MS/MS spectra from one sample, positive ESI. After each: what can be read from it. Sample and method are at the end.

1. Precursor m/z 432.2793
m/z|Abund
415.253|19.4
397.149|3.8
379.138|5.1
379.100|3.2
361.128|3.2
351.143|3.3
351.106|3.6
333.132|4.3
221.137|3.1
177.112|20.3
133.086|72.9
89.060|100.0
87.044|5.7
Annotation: Likely Nonaethylene glycol, OCCOCCOCCOCCOCCOCCOCCOCCOCCO (C18H38O10, [M+NH4]+). Class: Organooxygen compounds. RT 3.6 min.
Candidates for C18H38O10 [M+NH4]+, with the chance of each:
  Nonaethylene glycol, OCCOCCOCCOCCOCCOCCOCCOCCOCCO, p=0.86
  other, p=0.14
Fragment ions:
  415.253 C18H39O10+
  177.112 C8H17O4+
  89.060 C4H9O2+
  87.044 C4H7O2+

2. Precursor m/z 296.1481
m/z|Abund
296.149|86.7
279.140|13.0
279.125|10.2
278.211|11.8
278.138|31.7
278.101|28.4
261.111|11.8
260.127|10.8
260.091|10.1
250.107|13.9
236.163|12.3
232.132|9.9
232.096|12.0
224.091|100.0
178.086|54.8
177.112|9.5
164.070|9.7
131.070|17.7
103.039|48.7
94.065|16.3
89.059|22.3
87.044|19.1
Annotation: Best ion formula, uncertain: C15H22NO5+. This scan alone may not settle the call. RT 3.6 min.
Fragment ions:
  296.149 precursor
  278.138 C15H20NO4+
  261.111 C15H17O4+
  260.127 C15H18NO3+
  250.107 C13H16NO4+
  232.132 C14H18NO2+
  232.096 C13H14NO3+
  224.091 C11H14NO4+
  178.086 C10H12NO2+
  177.112 C8H17O4+
  164.070 C9H10NO2+
  131.070 C6H11O3+
  103.039 C4H7O3+
  94.065 C6H8N+
  89.059 C4H9O2+
  87.044 C4H7O2+

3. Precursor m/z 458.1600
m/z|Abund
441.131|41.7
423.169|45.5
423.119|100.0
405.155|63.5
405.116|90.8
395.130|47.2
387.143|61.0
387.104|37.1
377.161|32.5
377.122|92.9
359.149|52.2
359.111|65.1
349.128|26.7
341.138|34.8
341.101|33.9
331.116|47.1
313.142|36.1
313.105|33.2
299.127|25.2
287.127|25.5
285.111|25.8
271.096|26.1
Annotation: Likely metal adduct ion. RT 3.6 min.

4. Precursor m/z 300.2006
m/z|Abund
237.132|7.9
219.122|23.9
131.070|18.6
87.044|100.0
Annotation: [M+NH4]+ of C12H26O7; best candidate, uncertain: Hexaethylene glycol, OCCOCCOCCOCCOCCOCCO. RT 3.6 min.
Candidates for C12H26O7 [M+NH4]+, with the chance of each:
  Hexaethylene glycol, OCCOCCOCCOCCOCCOCCO, p=0.61
  other, p=0.39
Fragment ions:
  237.132 C10H21O6+
  219.122 C10H19O5+
  131.070 C6H11O3+
  87.044 C4H7O2+

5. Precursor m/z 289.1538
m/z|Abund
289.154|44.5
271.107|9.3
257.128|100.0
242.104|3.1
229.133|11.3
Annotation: [M+H]+ of C16H20N2O3; best candidate, uncertain: COC(=O)c1ccc(C)cc1C1=NC(C)(C(C)C)C(=O)N1. RT 3.7 min.
Candidates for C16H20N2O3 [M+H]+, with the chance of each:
  COC(=O)c1ccc(C)cc1C1=NC(C)(C(C)C)C(=O)N1, p=0.61
  Imazamethabenz methyl (meta), COC(=O)c1cc(C)ccc1C1=NC(C)(C(C)C)C(=O)N1, p=0.16
  Rollipyrrole, C=CC1=C(C)C(=O)NC1(C=C1NC(=O)C(CC)=C1C)OC, p=0.06
  CCC1=C(C)C(=O)NC1=Cc1[nH]c(C)c(C(=O)OC)c1C, p=0.04
  other, p=0.13
Fragment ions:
  289.154 precursor
  257.128 C15H17N2O2+
  229.133 C14H17N2O+

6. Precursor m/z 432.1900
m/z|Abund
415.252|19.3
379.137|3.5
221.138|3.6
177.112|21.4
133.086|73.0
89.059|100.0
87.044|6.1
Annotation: By mass alone: 89.059 C4H9O2+, 87.044 C4H7O2+. Commonly read as 89.059 (polyethylene glycol unit), though other structures fit. RT 3.8 min.

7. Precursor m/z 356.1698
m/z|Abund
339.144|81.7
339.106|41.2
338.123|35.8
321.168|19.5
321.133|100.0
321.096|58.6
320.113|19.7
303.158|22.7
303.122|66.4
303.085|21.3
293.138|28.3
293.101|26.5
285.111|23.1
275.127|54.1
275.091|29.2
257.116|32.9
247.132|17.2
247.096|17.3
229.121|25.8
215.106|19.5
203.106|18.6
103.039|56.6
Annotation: Neutral losses: NH3 to 339.144, H2O + NH3 to 321.133. Candidate ion formulas, none certain: C17H26NO7+ 0.88. Under C17H26NO7+: main product ions: 339.144 C17H23O7+, 321.133 C17H21O6+, 303.122 C17H19O5+, 293.138 C16H21O5+, 293.101 C15H17O6+, 285.111 C17H17O4+, 275.127 C16H19O4+, 275.091 C15H15O5+, 257.116 C16H17O3+, 247.132 C15H19O3+, 247.096 C14H15O4+, 229.121 C15H17O2+, 215.106 C14H15O2+, 203.106 C13H15O2+, 103.039 C4H7O3+. RT 3.8 min.

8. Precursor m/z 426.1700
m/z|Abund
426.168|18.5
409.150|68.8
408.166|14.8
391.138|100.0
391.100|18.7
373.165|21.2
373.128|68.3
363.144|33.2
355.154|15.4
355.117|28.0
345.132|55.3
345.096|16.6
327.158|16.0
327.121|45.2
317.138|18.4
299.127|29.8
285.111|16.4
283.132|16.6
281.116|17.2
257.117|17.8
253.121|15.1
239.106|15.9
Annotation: Unknown. RT 3.9 min.

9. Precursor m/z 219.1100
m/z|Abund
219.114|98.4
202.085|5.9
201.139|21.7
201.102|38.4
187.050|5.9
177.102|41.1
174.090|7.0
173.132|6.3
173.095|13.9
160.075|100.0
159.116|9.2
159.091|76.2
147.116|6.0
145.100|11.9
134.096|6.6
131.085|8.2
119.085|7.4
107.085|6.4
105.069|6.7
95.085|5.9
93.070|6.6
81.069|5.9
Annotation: By mass alone: 134.096 C9H12N+, 119.085 C9H11+, 107.085 C8H11+, 105.069 C8H9+, 95.085 C7H11+, 93.070 C7H9+. RT 3.9 min.

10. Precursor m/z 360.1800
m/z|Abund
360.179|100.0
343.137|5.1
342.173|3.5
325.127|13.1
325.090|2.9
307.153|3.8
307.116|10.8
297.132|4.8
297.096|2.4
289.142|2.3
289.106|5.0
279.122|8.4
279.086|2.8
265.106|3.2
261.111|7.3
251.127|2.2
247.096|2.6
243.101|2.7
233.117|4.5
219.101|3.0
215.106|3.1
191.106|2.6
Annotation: No annotation. RT 3.9 min.

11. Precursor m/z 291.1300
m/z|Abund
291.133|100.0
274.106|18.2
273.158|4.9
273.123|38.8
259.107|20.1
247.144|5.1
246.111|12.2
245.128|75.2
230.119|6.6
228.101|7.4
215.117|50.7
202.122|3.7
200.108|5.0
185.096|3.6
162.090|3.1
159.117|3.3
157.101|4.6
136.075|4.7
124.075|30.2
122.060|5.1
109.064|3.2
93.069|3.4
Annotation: By mass alone: 136.075 C8H10NO+, 124.075 C7H10NO+, 122.060 C7H8NO+. RT 3.9 min.

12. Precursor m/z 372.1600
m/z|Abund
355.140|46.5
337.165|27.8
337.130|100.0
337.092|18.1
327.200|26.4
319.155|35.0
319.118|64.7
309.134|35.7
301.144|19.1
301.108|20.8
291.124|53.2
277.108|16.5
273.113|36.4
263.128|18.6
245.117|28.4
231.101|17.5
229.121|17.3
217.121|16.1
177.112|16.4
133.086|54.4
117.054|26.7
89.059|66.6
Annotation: Likely metal adduct ion. RT 4.0 min.

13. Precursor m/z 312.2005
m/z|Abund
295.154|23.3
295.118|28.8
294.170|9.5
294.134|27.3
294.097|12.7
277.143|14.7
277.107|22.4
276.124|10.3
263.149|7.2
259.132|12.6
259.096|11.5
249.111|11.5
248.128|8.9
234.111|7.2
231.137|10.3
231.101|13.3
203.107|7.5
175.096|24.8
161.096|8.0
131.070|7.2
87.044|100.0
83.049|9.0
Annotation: C13H30NO7+; most likely C13H26O7 as [M+NH4]+. No structure assigned. Much of the strong signal is not assigned to this ion. RT 4.0 min.

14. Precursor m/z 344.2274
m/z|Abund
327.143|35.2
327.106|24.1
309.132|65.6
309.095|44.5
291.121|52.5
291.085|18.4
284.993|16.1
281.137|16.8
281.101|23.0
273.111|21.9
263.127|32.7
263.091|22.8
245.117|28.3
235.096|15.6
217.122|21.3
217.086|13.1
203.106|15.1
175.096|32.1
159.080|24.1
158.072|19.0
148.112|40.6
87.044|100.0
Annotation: By mass alone: 87.044 C4H7O2+. RT 4.0 min.

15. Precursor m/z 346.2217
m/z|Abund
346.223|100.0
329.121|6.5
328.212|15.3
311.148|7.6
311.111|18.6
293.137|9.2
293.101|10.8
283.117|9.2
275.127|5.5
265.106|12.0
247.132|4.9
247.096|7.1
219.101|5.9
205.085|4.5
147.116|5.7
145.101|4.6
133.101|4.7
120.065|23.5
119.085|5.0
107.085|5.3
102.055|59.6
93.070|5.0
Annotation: C17H32NO6+; most likely C17H31NO6 as [M+H]+. No structure assigned. RT 4.1 min.
Candidates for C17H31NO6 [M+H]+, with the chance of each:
  CC(O)C(NC(=O)CCCCCCCCCCCC(=O)O)C(=O)O, p=0.18
  other, p=0.82
Fragment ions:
  346.223 precursor
  328.212 C17H30NO5+
  247.132 C15H19O3+
  147.116 C11H15+
  120.065 C4H10NO3+
  119.085 C9H11+
  107.085 C8H11+
  102.055 C4H8NO2+
  93.070 C7H9+
